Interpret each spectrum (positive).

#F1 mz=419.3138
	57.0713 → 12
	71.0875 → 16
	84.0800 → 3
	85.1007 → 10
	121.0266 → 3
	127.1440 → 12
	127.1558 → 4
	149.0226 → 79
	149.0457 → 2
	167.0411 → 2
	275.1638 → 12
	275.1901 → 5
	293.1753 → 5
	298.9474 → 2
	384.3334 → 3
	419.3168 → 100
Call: Best ion formula, uncertain: C26H43O4+. This ion alone may not settle the call. Observed at 405 s.
Fragment ions: 85.1007 C6H13+; 149.0226 C8H5O3+; 275.1638 C17H23O3+ (loss of C9H20O); 293.1753 C17H25O4+ (loss of C9H18); 419.3168 C26H43O4+ precursor

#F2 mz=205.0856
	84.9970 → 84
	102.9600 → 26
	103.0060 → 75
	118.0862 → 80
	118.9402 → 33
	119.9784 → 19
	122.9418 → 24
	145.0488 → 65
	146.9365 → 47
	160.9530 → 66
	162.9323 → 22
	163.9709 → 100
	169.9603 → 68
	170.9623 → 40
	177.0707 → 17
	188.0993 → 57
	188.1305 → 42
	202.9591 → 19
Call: No formula scored well. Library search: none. Observed at 187 s.

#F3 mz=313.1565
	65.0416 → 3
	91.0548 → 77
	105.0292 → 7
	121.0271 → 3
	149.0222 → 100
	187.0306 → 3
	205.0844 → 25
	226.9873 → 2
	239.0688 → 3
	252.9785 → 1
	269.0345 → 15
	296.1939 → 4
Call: Candidate ion formulas, none certain: C15H25N2O3S+ (68% of fragment height); C16H26O4P+ (61% of fragment height). Top candidate: [M+H]+ of C15H24N2O3S. Assuming C15H25N2O3S+: assigned ions: 205.0844 C12H13O3+, 149.0222 C8H5O3+, 105.0292 C2H5N2O3+, 91.0548 C7H7+. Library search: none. Observed at 849 s.

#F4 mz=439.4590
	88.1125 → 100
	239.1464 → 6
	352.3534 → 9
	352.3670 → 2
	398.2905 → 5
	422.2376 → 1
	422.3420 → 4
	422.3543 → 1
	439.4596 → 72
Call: Best ion formula, uncertain: C28H59N2O+. A better scan would help confirm this. Observed at 319 s.
Candidates for C28H58N2O [M+H]+, with the chance of each: 10% N-[2-(diethylamino)ethyl]docosanamide, CCCCCCCCCCCCCCCCCCCCCC(=O)NCCN(CC)CC; 90% not listed
Fragment ions: 88.1125 C5H14N+; 439.4596 C28H59N2O+ precursor

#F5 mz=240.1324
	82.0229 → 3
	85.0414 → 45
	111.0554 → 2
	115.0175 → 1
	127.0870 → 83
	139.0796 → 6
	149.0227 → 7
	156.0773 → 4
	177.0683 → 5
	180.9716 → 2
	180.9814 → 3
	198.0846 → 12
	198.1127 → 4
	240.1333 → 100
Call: Mass differences fit C3H6 to 198.0846. Small ions: 127.0870 C6H11N2O+. No formula scored well. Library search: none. Observed at 661 s.

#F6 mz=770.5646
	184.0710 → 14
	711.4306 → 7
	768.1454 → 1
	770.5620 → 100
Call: Best ion formula, uncertain: C43H81NO8P+. Class: Glycerophospholipids. Observed at 362 s.
Fragment ions: 184.0710 C9H12O4+•; 770.5620 C43H81NO8P+ precursor

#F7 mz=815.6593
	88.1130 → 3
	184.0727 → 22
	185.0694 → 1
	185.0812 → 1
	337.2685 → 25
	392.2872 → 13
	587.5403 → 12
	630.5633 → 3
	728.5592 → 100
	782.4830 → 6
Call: Ion C46H92N2O7P+, likely [M+NH4]+ of C46H88NO7P; structure open. Class: Glycerophospholipids. Observed at 439 s.
Fragment ions: 184.0727 C5H15NO4P+; 587.5403 C39H71O3+; 728.5592 C41H79NO7P+ (loss of C5H13N)

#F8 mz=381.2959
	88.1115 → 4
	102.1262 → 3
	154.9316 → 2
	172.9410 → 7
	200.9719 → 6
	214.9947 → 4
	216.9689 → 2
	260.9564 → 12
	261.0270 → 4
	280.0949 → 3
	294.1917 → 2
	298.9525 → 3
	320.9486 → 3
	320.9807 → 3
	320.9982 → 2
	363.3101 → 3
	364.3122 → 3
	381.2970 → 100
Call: Small ions: 102.1262 C6H16N+, 88.1115 C5H14N+. No formula scored well. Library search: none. Observed at 467 s.

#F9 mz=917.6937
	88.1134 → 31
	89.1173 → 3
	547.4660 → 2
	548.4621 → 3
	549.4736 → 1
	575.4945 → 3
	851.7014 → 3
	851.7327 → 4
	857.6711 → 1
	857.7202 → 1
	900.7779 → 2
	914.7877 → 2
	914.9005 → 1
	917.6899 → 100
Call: The ion is C57H98KO6+. This ion alone may not settle the call. Observed at 610 s.

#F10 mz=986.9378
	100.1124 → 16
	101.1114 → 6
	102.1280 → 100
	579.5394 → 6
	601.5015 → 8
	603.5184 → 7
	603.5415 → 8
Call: Small ions: 102.1280 C6H16N+, 100.1124 C6H14N+. No formula scored well. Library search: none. Observed at 643 s.

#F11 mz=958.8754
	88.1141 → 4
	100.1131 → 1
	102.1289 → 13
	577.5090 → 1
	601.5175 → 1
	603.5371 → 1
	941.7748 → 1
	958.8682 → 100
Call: Best ion formula, uncertain: C61H116NO6+. A better scan would help confirm this. Observed at 630 s.

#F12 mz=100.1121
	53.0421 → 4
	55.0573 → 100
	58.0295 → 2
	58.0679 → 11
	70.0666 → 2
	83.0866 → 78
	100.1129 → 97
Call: The ion is C6H14N+. Observed at 664 s.

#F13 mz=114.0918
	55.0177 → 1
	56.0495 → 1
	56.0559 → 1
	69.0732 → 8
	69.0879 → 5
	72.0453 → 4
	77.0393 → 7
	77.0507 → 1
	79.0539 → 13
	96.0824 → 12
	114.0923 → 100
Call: The ion is C6H12NO+. A better scan would help confirm this. Observed at 1119 s.

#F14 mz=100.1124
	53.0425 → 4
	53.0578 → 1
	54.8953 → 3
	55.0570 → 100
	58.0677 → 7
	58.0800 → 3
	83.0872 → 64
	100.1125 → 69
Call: The ion is C6H14N+. Observed at 443 s.

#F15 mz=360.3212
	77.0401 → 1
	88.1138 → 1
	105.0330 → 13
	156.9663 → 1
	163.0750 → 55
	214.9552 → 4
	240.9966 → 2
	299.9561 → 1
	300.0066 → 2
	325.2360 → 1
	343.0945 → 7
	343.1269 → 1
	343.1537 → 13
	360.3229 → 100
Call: Candidate ion formulas, none certain: C19H42N3O3+ (40% of fragment height). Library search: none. Observed at 279 s.

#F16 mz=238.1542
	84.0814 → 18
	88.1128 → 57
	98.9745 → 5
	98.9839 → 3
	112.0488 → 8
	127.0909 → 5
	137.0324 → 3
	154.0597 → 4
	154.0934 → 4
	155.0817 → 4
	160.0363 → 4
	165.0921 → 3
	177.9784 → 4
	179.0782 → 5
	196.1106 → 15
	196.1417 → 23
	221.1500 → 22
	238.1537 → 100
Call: Small ions: 154.0597 C6H8N3O2+, 84.0814 C5H10N+. Often a marker: 84.0814 (lysine or pipecolate immonium); isomers are possible. No formula scored well. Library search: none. Observed at 1015 s.

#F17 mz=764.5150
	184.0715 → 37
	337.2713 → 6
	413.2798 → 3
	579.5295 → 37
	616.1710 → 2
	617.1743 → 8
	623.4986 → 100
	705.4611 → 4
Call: The ion is C43H75NO8P+. Observed at 362 s.

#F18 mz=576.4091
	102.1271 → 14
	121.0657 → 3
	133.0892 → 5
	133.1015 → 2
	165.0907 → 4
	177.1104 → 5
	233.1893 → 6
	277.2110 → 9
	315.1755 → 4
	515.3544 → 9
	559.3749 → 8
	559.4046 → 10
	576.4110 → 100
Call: Best ion formula, uncertain: C30H58NO9+. The call may need more than this one scan. Observed at 666 s.
Fragment ions: 133.1015 C10H13+; 165.0907 C10H13O2+; 177.1104 C8H17O4+; 233.1893 C16H25O+; 515.3544 C28H51O8+ (loss of C2H7NO); 576.4110 C30H58NO9+ precursor

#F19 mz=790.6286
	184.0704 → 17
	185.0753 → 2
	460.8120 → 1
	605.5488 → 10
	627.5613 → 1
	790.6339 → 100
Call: The ion is C44H89NO8P+. A better scan would help confirm this. Observed at 462 s.

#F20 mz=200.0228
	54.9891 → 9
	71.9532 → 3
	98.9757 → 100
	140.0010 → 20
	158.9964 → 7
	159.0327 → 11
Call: Probably not a sample metabolite as such: calcium adduct ion, CaC6H10NO4+. Observed at 1067 s.

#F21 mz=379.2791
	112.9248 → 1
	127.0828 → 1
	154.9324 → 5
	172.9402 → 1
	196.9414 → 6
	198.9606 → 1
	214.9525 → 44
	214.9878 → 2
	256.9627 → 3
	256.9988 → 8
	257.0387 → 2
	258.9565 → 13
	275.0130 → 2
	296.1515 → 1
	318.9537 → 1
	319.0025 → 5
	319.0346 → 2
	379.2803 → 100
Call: Best ion formula, uncertain: C21H40NaO4+. This ion alone may not settle the call. Observed at 179 s.

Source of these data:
Sample origin: Homo sapiens
Material: plasma
Title: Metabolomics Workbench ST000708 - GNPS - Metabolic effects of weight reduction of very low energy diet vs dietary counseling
